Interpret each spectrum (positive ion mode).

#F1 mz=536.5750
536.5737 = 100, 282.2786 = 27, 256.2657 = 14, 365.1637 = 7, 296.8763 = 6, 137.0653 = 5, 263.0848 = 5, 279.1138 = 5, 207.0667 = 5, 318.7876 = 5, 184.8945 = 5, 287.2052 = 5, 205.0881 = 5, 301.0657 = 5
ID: Ranked ion formulas (unconfirmed): C36H74NO+ (score 0.22, explains 37%). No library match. Retention 12.0 min.

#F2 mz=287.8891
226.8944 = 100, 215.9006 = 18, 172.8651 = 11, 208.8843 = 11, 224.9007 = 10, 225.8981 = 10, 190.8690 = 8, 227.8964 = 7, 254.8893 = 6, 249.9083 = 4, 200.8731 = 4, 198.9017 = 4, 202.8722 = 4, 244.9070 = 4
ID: Reads as inorganic or metal-containing ion. Retention 12.7 min.

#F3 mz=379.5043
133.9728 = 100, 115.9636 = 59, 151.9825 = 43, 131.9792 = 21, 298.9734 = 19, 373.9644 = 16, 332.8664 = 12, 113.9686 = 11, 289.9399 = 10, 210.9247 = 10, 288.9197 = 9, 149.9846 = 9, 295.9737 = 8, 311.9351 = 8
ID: Reads as inorganic or metal-containing ion. A better scan would help confirm this. Retention 12.7 min.

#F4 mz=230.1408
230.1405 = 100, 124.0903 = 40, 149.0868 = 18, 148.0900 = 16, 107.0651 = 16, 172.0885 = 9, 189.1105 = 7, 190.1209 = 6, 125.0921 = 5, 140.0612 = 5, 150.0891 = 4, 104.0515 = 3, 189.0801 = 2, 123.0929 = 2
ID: Ion formula C12H16N5+; adduct and structure open. A better scan would help confirm this. Retention 12.3 min.

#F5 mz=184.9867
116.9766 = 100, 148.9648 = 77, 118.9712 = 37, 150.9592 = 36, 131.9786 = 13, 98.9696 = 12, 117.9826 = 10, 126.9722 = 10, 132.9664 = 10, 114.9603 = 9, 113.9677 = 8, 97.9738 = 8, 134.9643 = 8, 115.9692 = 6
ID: Reads as inorganic or metal-containing ion. Retention 12.4 min.

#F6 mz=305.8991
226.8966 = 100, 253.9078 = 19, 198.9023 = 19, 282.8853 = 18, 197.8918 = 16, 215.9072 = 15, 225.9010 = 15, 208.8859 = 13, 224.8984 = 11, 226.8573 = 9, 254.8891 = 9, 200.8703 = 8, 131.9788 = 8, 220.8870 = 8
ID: Reads as inorganic or metal-containing ion. A better scan would help confirm this. Retention 12.7 min.

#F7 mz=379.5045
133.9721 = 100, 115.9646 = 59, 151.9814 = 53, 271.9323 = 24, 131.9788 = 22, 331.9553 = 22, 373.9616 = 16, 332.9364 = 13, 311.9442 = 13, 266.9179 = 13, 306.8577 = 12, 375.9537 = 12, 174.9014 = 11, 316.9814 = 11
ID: Reads as inorganic or metal-containing ion. A better scan would help confirm this. Retention 12.6 min.

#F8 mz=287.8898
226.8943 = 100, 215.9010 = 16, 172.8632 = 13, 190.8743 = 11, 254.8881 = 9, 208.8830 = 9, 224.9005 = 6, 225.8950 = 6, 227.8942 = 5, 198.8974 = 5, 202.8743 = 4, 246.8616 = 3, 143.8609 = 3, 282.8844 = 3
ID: Reads as inorganic or metal-containing ion. Retention 12.7 min.

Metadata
MS platform: maXis
Study design: Bacillus subtilis EA-CB0015 morphotype strains (ML, S, T, and the combined MLDT) were compared with the wild type. Intracellular and extracellular methanol-water extracts were profiled by LC-MS/MS to see how metabolite profiles differ between morphotypes.
Run details: run type: blank
Title: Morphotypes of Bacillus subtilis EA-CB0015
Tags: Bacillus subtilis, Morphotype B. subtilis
